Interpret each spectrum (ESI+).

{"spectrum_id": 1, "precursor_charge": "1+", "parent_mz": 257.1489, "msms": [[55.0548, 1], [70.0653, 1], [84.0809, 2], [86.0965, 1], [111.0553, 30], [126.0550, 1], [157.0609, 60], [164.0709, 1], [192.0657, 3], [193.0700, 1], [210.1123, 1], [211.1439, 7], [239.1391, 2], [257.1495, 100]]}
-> Precursor loses CH2O2 to 211.1439. Best ion formula, uncertain: C12H21N2O4+. Eluted at 2.4 min.

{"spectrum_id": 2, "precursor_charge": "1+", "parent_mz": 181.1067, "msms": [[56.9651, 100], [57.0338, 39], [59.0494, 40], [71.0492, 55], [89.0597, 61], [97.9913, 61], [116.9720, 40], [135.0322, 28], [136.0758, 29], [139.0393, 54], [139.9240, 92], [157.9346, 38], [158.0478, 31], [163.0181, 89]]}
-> Ion C7H17O5+, likely [M+H]+ of C7H16O5; structure open. Some main peaks are unassigned, so the spectrum may be mixed. Eluted at 2.6 min.

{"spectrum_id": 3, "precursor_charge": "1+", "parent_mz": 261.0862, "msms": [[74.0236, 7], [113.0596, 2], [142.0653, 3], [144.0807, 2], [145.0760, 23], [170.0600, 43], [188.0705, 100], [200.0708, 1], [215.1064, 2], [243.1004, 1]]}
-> Likely O=C(O)C1Cc2c([nH]c3ccccc23)C(C(=O)O)N1 (C13H12N2O4, [M+H]+). Eluted at 2.9 min.
Structure candidates for C13H12N2O4 [M+H]+, most likely first: O=C(O)C1Cc2c([nH]c3ccccc23)C(C(=O)O)N1 0.73; something else 0.27

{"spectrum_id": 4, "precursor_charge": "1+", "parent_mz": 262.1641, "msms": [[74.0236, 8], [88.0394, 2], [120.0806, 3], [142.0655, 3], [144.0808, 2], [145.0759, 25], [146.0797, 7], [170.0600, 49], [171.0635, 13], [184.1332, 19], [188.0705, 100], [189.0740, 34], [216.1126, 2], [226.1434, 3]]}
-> The ion is C12H24NO5+. A better scan would help confirm this. Some main peaks are unassigned, so the spectrum may be mixed. Eluted at 2.9 min.

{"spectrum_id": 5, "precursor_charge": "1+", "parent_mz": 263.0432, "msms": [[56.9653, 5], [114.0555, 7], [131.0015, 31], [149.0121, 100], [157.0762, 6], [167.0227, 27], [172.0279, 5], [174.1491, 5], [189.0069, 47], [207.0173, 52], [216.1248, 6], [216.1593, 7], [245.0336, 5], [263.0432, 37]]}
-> Reads as metal adduct ion. Eluted at 2.3 min.

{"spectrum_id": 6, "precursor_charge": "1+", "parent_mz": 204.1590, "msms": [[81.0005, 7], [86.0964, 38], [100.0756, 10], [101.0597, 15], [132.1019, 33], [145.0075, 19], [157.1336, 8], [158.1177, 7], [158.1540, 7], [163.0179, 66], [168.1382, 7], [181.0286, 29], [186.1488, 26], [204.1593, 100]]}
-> Precursor loses H2O to 186.1488, 2 H2O to 168.1382, CH2O2 to 158.1540, C2H6O to 158.1177. Ion C10H22NO3+, likely [M+H]+ of C10H21NO3; structure open. Class: Carboxylic acids and derivatives. Eluted at 2.3 min.
Structure candidates for C10H21NO3 [M+H]+, most likely first: 2-(3-hydroxybutan-2-ylamino)-4-methylpentanoic acid, CC(C)CC(NC(C)C(C)O)C(=O)O 0.36; CCC(C)C(NC(C)C(C)O)C(=O)O (in silico) 0.05; something else 0.59

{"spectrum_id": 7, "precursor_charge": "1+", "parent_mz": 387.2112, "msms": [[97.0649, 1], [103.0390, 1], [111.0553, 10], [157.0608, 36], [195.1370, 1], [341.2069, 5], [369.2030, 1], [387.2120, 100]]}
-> Precursor loses CH2O2 to 341.2069. Best ion formula, uncertain: C18H31N2O7+. Eluted at 2.9 min.

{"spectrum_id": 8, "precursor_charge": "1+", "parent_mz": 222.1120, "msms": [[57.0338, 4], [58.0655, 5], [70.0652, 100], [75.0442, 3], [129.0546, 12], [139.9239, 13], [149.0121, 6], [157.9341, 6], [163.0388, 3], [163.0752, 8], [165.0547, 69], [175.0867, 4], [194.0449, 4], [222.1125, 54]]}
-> Best ion formula, uncertain: C12H16NO3+. Eluted at 2.5 min.

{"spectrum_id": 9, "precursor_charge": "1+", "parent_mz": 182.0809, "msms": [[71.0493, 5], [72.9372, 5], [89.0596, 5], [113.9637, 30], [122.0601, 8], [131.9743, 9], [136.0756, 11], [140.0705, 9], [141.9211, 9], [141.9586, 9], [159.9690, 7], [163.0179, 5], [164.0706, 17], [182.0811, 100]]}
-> Precursor loses H2O to 164.0706, C2H2O to 140.0705, CH2O2 to 136.0756, C2H4O2 to 122.0601. Best ion formula, uncertain: C9H12NO3+. A better scan would help confirm this. Eluted at 2.8 min.

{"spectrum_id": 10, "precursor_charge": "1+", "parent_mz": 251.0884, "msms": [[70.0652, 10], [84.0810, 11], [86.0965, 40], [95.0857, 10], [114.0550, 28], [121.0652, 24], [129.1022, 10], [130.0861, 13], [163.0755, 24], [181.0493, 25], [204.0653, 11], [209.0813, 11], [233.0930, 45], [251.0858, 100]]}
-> Fragments with one fitting formula: 130.0861 C6H12NO2+, 121.0652 C8H9O+, 114.0550 C5H8NO2+. Formula: undetermined. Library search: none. Eluted at 2.5 min.

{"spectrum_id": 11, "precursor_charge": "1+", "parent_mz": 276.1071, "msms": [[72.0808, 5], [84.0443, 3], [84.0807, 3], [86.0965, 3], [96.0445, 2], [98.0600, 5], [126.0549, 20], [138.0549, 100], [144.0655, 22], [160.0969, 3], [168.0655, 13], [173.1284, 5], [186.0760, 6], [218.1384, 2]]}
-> Precursor loses C5H8O4 to 144.0655. Likely N-Acetylmuramic Acid, CC(=O)NC1C(O)OC(CO)C(O)C1OC(C)C(=O)O (C11H19NO8, [M+H-H2O]+). Class: Organooxygen compounds. Eluted at 2.3 min.
Structure candidates, most likely first: N-Acetylmuramic Acid, CC(=O)NC1C(O)OC(CO)C(O)C1OC(C)C(=O)O as [M+H-H2O]+ 0.76; CC(O)=NC1C2OCC(O2)C(O)C1OC(C)C(=O)O as [M+H]+ 0.13; something else 0.11

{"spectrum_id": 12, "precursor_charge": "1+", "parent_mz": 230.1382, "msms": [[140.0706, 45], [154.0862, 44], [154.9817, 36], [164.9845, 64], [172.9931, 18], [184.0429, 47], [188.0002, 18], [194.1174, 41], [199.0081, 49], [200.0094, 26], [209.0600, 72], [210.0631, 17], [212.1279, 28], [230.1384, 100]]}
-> Precursor loses H2O to 212.1279, 2 H2O to 194.1174. Best ion formula, uncertain: C11H20NO4+. A better scan would help confirm this. Some main peaks are unassigned, so the spectrum may be mixed. Eluted at 2.3 min.

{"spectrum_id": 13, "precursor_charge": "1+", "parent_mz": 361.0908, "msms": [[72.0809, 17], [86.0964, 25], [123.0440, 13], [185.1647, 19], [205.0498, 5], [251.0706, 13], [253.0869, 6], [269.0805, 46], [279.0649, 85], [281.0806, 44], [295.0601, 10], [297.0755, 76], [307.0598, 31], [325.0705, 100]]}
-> Precursor loses 2 H2O to 325.0705, 3 H2O to 307.0598, CH2O2 + H2O to 297.0755. Fragments with one fitting formula: 123.0440 C7H7O2+, 86.0964 C5H12N+, 72.0809 C4H10N+. Formula: undetermined. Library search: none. Eluted at 2.5 min.

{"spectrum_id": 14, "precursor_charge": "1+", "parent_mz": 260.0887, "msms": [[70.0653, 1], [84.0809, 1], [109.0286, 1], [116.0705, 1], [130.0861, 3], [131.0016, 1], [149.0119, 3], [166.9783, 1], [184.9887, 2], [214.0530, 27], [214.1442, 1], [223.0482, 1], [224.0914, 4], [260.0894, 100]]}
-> The ion is C12H15NNaO4+. Another ion of the same compound would help confirm this. Eluted at 2.7 min.

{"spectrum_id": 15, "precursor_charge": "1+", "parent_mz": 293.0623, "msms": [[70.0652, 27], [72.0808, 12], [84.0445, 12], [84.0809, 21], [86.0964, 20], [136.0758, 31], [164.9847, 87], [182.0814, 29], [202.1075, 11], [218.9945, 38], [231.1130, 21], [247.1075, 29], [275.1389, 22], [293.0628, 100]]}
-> Fragments with one fitting formula: 86.0964 C5H12N+, 84.0809 C5H10N+, 70.0652 C4H8N+. Formula: undetermined. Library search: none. Eluted at 2.6 min.

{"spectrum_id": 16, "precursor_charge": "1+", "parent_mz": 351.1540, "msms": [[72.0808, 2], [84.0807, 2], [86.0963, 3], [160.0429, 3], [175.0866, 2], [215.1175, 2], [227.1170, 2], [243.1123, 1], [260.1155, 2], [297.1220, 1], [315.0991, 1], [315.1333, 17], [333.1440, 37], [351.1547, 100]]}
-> Precursor loses H2O to 333.1440, 2 H2O to 315.1333. Best ion formula, uncertain: C17H23N2O6+. A better scan would help confirm this. Eluted at 2.7 min.

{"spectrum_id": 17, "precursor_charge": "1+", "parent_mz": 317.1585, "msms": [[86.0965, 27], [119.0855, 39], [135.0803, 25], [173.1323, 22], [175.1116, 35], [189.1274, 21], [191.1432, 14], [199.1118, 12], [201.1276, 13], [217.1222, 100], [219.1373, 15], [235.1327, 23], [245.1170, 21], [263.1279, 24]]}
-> Precursor loses 3 H2O to 263.1279. Fragments with one fitting formula: 135.0803 C9H11O+, 119.0855 C9H11+, 86.0965 C5H12N+. Formula: undetermined. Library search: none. Eluted at 2.8 min.

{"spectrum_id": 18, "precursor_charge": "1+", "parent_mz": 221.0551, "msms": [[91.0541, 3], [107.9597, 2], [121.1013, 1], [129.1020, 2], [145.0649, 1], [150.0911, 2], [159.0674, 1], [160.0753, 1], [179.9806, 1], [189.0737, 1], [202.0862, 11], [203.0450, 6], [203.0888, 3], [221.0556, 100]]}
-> Precursor loses H2O to 203.0450. Fragments with one fitting formula: 91.0541 C7H7+. Formula: undetermined. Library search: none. Eluted at 2.7 min.

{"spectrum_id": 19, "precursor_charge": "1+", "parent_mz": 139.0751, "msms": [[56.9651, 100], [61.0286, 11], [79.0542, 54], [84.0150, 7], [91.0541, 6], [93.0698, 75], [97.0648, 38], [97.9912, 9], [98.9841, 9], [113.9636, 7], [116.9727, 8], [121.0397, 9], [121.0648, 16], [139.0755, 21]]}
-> Precursor loses H2O to 121.0648, C2H2O to 97.0648, CH2O2 to 93.0698, C2H4O2 to 79.0542. The ion is C8H11O2+. Eluted at 2.2 min.

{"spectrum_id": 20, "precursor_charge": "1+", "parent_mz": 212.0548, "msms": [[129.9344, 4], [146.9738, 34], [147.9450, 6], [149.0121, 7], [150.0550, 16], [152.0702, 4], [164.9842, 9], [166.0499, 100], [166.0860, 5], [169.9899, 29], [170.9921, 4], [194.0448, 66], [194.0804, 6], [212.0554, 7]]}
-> Precursor loses H2O to 194.0448, CH2O2 to 166.0499. Best ion formula, uncertain: C9H10NO5+. Eluted at 2.6 min.
Structure candidates for C9H9NO5 [M+H]+, most likely first: Betalamic acid, O=CC=C1C=C(C(=O)O)NC(C(=O)O)C1 0.16; O=CC(C(=O)O)=C1C=CNC(C(=O)O)C1 0.12; O=C(O)C(=O)C=CC1=CNC(C(=O)O)C1 0.12; something else 0.60

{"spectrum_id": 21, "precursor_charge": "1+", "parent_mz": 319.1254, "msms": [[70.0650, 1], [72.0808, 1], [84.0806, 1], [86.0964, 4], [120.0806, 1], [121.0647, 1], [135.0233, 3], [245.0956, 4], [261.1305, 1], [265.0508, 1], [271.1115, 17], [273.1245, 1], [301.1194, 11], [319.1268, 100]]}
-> The ion is C14H20N2NaO5+. Another ion of the same compound would help confirm this. Eluted at 2.8 min.

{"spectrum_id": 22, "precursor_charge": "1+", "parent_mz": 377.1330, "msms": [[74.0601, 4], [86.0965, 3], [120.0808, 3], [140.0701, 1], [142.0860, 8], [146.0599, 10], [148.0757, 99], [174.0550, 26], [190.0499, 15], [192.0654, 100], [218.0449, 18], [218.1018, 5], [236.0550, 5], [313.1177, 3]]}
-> Precursor loses C8H13NO5 to 174.0550. Best ion formula, uncertain: C18H21N2O7+. Eluted at 2.9 min.

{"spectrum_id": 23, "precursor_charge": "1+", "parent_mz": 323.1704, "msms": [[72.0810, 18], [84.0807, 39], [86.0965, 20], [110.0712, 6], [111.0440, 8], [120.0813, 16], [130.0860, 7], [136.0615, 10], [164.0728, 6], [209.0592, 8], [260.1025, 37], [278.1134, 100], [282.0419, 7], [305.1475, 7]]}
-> Precursor loses C2H7N to 278.1134. Ion C15H23N4O4+, likely [M+H]+ of C15H22N4O4; structure open. Eluted at 2.8 min.

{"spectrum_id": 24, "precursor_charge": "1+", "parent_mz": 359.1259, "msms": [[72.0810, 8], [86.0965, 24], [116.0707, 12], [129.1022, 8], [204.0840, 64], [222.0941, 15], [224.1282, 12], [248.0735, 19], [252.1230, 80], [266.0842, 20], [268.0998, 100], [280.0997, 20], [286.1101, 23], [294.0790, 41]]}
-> Fragments with one fitting formula: 129.1022 C6H13N2O+, 116.0707 C5H10NO2+, 86.0965 C5H12N+. Formula candidates: C15H23N2O6S+ (score 0.60, explains 100%). If right, neutral C15H22N2O6S, [M+H]+. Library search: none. Eluted at 2.9 min.

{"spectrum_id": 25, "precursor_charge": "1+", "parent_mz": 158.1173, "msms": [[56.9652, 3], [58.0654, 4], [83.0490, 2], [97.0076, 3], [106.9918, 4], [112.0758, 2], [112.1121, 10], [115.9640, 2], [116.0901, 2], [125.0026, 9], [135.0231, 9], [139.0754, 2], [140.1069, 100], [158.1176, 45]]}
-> Precursor loses H2O to 140.1069, CH2O2 to 112.1121. Ion C8H16NO2+, likely [M+H]+ of C8H15NO2; structure open. Eluted at 2.8 min.
Structure candidates for C8H15NO2 [M+H]+, most likely first: 1-[(2S)-2-hydroxypropyl]piperidin-2-one, CC(O)CN1CCCCC1=O 0.25; something else 0.75

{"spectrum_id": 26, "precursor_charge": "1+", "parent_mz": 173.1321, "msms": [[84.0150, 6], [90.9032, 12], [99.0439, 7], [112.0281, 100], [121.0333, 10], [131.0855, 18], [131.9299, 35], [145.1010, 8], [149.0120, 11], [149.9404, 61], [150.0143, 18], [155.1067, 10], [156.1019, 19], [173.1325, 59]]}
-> Precursor loses C3H6 to 131.0855. Best ion formula, uncertain: C13H17+. This spectrum alone may not be enough to confirm it. Some main peaks are unassigned, so the spectrum may be mixed. Eluted at 2.8 min.

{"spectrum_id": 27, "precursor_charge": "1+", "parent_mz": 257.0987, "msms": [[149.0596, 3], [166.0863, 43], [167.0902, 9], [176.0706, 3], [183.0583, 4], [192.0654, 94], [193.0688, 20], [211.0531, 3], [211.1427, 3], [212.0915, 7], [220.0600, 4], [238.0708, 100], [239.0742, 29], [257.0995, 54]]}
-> The ion is C10H18NaO6+. Another ion of the same compound would help confirm this. Some main peaks are unassigned, so the spectrum may be mixed. Eluted at 2.7 min.

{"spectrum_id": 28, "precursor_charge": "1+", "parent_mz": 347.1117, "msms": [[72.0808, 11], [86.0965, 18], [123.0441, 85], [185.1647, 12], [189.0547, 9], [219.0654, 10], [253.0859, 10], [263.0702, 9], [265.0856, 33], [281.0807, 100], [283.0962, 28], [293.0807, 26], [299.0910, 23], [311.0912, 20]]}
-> Precursor loses 2 H2O to 311.0912, 3 H2O to 293.0807, CH2O2 + H2O to 283.0962. Fragments with one fitting formula: 123.0441 C7H7O2+, 86.0965 C5H12N+, 72.0808 C4H10N+. Formula: undetermined. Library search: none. Eluted at 2.4 min.

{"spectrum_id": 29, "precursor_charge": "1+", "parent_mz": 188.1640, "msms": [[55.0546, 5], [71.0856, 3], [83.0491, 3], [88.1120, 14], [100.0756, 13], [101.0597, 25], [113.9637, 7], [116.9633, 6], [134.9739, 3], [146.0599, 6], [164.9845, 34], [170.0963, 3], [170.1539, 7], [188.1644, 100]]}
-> Precursor loses H2O to 170.1539. Ion C10H22NO2+, likely [M+H]+ of C10H21NO2; structure open. Eluted at 2.9 min.
Structure candidates for C10H21NO2 [M+H]+, most likely first: 5-(pentylamino)pentanoic acid, CCCCCNCCCCC(=O)O 0.08; 5-(3-methylbutylamino)pentanoic acid, CC(C)CCNCCCCC(=O)O 0.05; something else 0.87

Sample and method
Source: Gorilla gorilla
Mass spectrometer: Q Exactive
Preparation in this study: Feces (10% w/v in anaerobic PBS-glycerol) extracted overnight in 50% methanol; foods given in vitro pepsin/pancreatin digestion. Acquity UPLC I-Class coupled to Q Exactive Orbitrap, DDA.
Extract: 50% methanol
Method: LC-MS/MS, Q Exactive, DDA
Material: feces
Project: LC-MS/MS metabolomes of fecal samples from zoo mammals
Keywords: Feces
MassIVE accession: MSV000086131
